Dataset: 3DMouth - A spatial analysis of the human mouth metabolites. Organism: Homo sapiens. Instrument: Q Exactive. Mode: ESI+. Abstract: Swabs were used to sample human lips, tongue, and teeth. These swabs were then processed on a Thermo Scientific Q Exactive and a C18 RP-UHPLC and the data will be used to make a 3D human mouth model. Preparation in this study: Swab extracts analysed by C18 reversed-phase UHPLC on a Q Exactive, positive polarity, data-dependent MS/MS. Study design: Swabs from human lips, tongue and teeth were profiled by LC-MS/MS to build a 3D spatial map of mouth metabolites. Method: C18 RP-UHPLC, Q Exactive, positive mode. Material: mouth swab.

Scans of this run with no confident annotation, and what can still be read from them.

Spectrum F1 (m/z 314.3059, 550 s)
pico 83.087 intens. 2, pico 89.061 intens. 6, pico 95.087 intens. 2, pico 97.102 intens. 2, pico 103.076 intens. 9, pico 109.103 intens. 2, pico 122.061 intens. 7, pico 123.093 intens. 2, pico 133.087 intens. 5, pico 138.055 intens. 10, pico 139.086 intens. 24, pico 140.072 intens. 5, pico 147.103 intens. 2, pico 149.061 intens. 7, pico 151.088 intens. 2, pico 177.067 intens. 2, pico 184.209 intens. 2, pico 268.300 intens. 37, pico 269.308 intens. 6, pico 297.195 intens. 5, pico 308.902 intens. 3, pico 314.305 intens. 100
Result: The ion is C19H40NO2+. A better scan would help confirm this.

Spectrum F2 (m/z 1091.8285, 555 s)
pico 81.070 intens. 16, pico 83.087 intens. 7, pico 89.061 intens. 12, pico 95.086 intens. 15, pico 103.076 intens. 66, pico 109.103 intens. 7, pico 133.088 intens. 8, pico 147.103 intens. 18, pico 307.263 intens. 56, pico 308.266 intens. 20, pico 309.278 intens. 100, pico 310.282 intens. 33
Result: Low-mass fragments fit 109.103 C8H13+, 89.061 C4H9O2+, 83.087 C6H11+, 81.070 C6H9+.

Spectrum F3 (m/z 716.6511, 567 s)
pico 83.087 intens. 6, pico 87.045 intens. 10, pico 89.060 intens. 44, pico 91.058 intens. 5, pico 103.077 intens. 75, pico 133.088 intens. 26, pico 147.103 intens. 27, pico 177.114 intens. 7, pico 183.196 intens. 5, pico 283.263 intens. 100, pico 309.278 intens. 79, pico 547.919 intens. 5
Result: Tentative composition C46H87NO2P+.

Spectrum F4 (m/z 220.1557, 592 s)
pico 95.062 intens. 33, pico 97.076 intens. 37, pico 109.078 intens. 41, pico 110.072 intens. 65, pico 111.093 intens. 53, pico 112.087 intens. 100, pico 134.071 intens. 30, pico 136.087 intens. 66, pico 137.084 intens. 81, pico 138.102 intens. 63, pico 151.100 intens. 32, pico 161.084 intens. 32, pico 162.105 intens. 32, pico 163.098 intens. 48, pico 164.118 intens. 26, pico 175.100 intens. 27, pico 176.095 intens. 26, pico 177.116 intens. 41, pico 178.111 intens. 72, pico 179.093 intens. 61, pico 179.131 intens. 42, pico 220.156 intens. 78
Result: Tentative composition C11H18N5+. Confidence 0.52.
Fragment ions: 220.156 C11H18N5+ precursor | 179.131 C9H15N4+ loss of C2H3N | 178.111 C8H12N5+ loss of C3H6 | 177.116 C9H13N4+ loss of C2H5N | 176.095 C8H10N5+ loss of C3H8 | 175.100 C9H11N4+ loss of C2H7N | 164.118 C9H14N3+ loss of C2H4N2 | 163.098 C8H11N4+ loss of C3H7N | 162.105 C9H12N3+ loss of C2H6N2 | 161.084 C8H9N4+ loss of C3H9N | 151.100 C7H11N4+ loss of C4H7N | 138.102 C7H12N3+ loss of C4H6N2 | 137.084 C6H9N4+ loss of C5H9N | 136.087 C7H10N3+ loss of C4H8N2 | 134.071 C7H8N3+ loss of C4H10N2 | 112.087 C5H10N3+ | 111.093 C6H11N2+ | 110.072 C5H8N3+ | 109.078 C6H9N2+ | 97.076 C5H9N2+ | 95.062 C5H7N2+

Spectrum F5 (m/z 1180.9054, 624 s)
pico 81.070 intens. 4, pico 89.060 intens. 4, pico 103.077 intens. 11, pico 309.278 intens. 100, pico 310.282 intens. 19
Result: Tentative composition C64H126NO17+. Confidence 0.57.
Candidates for C64H122O17 [M+NH4]+, with the chance of each: CCCCCCCCC=CCCCCCCCC(=O)OCCOCCOCCOCCOCCOCCOCCOCCOCCOCCOCCOCCOCCOCCOC(=O)CCCCCCCC=CCCCCCCCC (in silico) 0.17 | none of these 0.83
Fragment ions: 309.278 C20H37O2+ | 103.077 C5H11O2+ | 81.070 C6H9+

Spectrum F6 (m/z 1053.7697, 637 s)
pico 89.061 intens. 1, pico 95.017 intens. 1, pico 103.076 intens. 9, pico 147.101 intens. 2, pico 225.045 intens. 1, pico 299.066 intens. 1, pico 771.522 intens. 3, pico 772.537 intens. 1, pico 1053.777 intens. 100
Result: C58H110NaO14+; most likely C58H110O14 as [M+Na]+. No structure assigned. Another ion of the same compound would help confirm this. Confidence 0.78.
Fragment ions: 1053.777 C58H110NaO14+ precursor | 147.101 C7H15O3+ | 103.076 C5H11O2+

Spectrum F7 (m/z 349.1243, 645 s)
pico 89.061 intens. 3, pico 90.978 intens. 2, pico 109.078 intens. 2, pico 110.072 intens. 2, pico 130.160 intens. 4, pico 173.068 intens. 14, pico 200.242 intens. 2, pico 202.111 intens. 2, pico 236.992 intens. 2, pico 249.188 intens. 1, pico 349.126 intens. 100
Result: Low-mass fragments fit 130.160 C8H20N+, 109.078 C6H9N2+, 89.061 C4H9O2+. Formula candidates: C13H21N2O9+ (score 0.18, explains 68%).

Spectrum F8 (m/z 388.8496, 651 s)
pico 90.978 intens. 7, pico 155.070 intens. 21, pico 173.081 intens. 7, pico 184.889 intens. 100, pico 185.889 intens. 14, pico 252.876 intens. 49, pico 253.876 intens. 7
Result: Reads as inorganic or metal-containing ion. Confidence 0.80.

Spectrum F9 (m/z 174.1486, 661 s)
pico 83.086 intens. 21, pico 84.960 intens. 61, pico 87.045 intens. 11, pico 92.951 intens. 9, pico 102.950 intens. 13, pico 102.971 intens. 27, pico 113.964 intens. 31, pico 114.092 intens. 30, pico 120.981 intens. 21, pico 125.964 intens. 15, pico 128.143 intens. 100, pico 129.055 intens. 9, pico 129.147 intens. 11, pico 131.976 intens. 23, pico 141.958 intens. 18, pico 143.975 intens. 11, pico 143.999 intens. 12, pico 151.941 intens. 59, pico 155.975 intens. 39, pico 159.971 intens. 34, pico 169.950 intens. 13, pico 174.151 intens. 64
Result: C9H20NO2+; most likely C9H19NO2 as [M+H]+. No structure assigned. Much of the strong signal is not assigned to this ion.
